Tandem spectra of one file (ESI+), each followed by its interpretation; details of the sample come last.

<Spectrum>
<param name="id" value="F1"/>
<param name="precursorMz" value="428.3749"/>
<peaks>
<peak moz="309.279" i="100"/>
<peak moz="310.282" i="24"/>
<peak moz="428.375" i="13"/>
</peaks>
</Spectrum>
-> Tentatively CCCCCCCCC=CCCCCCCCC(=O)OCC[N+](C)(CCO)CCO or a related isomer (C25H50NO4, [M]+). Confidence 0.59. Retention time: 8.1 min.
Ranked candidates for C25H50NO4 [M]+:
  CCCCCCCCC=CCCCCCCCC(=O)OCC[N+](C)(CCO)CCO: 0.59
  something else: 0.41
Fragment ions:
  428.375 precursor
  309.279 C20H37O2+ loss of C5H13NO2

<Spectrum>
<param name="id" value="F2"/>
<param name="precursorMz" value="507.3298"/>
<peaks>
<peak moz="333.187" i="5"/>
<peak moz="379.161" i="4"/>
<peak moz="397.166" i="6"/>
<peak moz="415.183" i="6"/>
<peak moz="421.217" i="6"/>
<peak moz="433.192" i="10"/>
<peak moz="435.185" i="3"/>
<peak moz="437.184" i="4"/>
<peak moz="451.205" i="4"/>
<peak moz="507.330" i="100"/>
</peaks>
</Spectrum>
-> Tentative composition C29H47O7+. This scan alone may not settle the call. Retention time: 8.2 min.

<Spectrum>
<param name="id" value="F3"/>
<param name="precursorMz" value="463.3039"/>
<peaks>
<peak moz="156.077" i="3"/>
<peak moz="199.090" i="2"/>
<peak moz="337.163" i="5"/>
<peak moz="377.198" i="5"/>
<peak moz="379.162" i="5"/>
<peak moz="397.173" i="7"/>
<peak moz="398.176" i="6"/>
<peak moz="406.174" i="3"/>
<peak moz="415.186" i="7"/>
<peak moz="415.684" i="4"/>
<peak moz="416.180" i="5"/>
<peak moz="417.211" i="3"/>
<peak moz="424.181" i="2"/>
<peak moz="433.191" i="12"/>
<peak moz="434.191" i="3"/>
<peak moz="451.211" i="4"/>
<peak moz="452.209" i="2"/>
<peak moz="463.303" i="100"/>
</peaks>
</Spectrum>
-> Tentative composition C25H44NaO6+. This ion alone may not settle the call. Retention time: 8.2 min.

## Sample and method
Organism listed for the study: Homo sapiens
Acquired on: maXis
Material: child mattress dust
Health: no asthma
Data set: Mattress Dust
